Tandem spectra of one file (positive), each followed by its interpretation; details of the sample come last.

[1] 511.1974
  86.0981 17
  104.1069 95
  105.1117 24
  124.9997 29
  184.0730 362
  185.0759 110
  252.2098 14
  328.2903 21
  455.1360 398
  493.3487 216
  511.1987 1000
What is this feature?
Precursor loses C4H8 to 455.1360. Low-mass fragments fit 104.1069 C5H14NO+. RT = 2.2 min

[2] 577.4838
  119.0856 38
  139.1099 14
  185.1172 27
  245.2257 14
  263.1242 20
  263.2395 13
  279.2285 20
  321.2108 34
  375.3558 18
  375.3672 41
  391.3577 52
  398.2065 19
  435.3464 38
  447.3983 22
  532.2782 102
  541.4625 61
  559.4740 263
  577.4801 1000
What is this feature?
Tentative composition C36H65O5+. This ion alone may not settle the call. RT = 2.3 min.
Annotated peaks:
  m/z 119.0856 C9H11+
  m/z 185.1172 C10H17O3+
  m/z 245.2257 C18H29+
  m/z 391.3577 C26H47O2+
  m/z 435.3464 C27H47O4+
  m/z 447.3983 C33H51+
  m/z 541.4625 C36H61O3+
  m/z 559.4740 C36H63O4+
  m/z 577.4801 C36H65O5+ (precursor)

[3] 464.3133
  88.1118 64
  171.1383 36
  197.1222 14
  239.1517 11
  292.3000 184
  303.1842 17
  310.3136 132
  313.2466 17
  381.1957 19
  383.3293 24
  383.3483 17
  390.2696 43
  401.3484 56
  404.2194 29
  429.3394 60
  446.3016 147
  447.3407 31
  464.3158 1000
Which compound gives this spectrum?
Probably LPE O-18:2, C23H46NO6P, as [M+H]+. This scan alone may not settle the call. RT = 2.2 min.
Annotated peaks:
  m/z 88.1118 C5H14N+
  m/z 171.1383 C10H19O2+
  m/z 292.3000 C20H38N+
  m/z 446.3016 C23H45NO5P+
  m/z 464.3158 C23H47NO6P+ (precursor)

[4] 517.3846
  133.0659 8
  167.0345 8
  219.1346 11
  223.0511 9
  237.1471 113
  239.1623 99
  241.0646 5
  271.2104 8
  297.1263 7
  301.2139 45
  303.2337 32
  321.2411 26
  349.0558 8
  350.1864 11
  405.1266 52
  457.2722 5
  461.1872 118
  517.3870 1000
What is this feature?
Tentative composition C30H54NaO5+. RT = 2.3 min.
Annotated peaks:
  m/z 133.0659 C9H9O+
  m/z 167.0345 C8H7O4+
  m/z 219.1346 C12H20NaO2+
  m/z 237.1471 C12H22NaO3+
  m/z 239.1623 C12H24NaO3+
  m/z 301.2139 C18H30NaO2+
  m/z 303.2337 C20H31O2+
  m/z 517.3870 C30H54NaO5+ (precursor)

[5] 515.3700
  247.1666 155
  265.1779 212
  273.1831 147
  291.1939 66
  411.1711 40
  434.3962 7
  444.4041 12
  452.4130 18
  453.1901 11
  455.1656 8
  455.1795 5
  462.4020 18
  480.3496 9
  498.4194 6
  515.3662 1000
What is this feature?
Tentative formulas, best first: C30H52NaO5+ (58% of fragment height). RT = 2.2 min

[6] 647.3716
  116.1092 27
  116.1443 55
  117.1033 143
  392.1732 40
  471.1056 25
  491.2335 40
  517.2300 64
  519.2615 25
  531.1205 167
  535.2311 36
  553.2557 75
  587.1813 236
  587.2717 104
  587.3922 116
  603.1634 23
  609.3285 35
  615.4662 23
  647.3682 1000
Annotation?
Low-mass fragments fit 117.1033 C5H13N2O+, 116.1443 C7H18N+. RT = 2.1 min

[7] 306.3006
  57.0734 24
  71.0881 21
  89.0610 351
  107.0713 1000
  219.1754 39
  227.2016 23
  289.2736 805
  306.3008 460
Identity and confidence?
Precursor loses NH3 to 289.2736. Low-mass fragments fit 107.0713 C4H11O3+. RT = 2.3 min

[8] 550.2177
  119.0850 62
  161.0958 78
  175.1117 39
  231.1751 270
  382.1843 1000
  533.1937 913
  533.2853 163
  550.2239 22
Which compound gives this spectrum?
Precursor loses NH3 to 533.1937. Low-mass fragments fit 119.0850 C9H11+. Tentative formulas, best first: C29H32N3O8+ (88% of fragment height). RT = 2.2 min

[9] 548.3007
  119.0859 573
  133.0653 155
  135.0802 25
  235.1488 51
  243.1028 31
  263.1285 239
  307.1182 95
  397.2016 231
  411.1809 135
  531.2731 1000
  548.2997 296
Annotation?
Likely formula C33H38O6 ([M+NH4]+, ion C33H42NO6+). RT = 2.2 min.
Annotated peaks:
  m/z 119.0859 C9H11+
  m/z 133.0653 C9H9O+
  m/z 235.1488 C18H19+
  m/z 263.1285 C15H19O4+
  m/z 307.1182 C16H19O6+
  m/z 397.2016 C24H29O5+
  m/z 411.1809 C24H27O6+
  m/z 531.2731 C33H39O6+
  m/z 548.2997 C33H42NO6+ (precursor)

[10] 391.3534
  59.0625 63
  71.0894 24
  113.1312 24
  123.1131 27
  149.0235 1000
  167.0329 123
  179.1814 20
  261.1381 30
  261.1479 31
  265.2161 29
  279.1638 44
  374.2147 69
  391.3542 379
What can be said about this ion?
Composition C21H47N2O4+; not identified further. This ion alone may not settle the call. RT = 2.2 min

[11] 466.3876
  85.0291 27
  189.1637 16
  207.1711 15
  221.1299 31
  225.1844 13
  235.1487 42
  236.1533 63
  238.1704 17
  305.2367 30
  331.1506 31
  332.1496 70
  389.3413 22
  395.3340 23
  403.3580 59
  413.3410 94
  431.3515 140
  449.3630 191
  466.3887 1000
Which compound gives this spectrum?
Tentative composition C28H52NO4+. This scan alone may not settle the call. RT = 2.3 min.
Annotated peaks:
  m/z 85.0291 C4H5O2+
  m/z 189.1637 C14H21+
  m/z 225.1844 C14H25O2+
  m/z 235.1487 C18H19+
  m/z 305.2367 C19H31NO2+•
  m/z 389.3413 C26H45O2+
  m/z 403.3580 C27H47O2+
  m/z 413.3410 C28H45O2+
  m/z 431.3515 C28H47O3+
  m/z 449.3630 C28H49O4+
  m/z 466.3887 C28H52NO4+ (precursor)

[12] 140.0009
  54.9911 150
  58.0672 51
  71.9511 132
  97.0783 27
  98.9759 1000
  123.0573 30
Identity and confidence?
Reads as inorganic or metal-containing ion. RT = 2.4 min

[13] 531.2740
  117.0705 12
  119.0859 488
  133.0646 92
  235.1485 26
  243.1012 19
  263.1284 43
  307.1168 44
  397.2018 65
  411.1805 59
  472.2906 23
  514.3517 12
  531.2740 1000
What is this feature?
Tentative composition C33H39O6+. This ion alone may not settle the call. RT = 2.2 min.
Annotated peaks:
  m/z 119.0859 C9H11+
  m/z 133.0646 C9H9O+
  m/z 235.1485 C18H19+
  m/z 263.1284 C15H19O4+
  m/z 307.1168 C16H19O6+
  m/z 397.2018 C24H29O5+
  m/z 411.1805 C24H27O6+
  m/z 531.2740 C33H39O6+ (precursor)

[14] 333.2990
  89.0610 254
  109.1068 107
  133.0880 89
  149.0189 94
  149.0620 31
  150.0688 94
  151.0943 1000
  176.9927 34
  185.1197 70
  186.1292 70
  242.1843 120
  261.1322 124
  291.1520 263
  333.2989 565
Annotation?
Composition C19H41O4+; not identified further. This scan alone may not settle the call. RT = 2.2 min

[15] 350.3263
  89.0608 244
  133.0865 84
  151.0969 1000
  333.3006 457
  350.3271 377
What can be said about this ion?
[M+NH4]+ of C19H40O4; a weak lead is 2-[2-(2-tridecoxyethoxy)ethoxy]ethanol, CCCCCCCCCCCCCOCCOCCOCCO or something close to it. Likely class: Organooxygen compounds. RT = 2.3 min.
Candidates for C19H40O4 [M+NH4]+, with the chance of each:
  2-[2-(2-tridecoxyethoxy)ethoxy]ethanol, CCCCCCCCCCCCCOCCOCCOCCO 0.51
  not listed 0.49
Annotated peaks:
  m/z 151.0969 C6H15O4+
  m/z 333.3006 C19H41O4+
  m/z 350.3271 C19H44NO4+ (precursor)

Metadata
Source: Homo sapiens
Study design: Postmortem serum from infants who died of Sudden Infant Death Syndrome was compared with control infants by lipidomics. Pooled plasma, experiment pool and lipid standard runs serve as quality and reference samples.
Run details: clinical group: Sudden Infant Death Syndrome; material: postmortem serum; method: positive mode
Project: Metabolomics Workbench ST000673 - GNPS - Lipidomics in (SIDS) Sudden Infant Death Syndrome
Keywords: Metabolomics Workbench, ST000673, MS analysis
MassIVE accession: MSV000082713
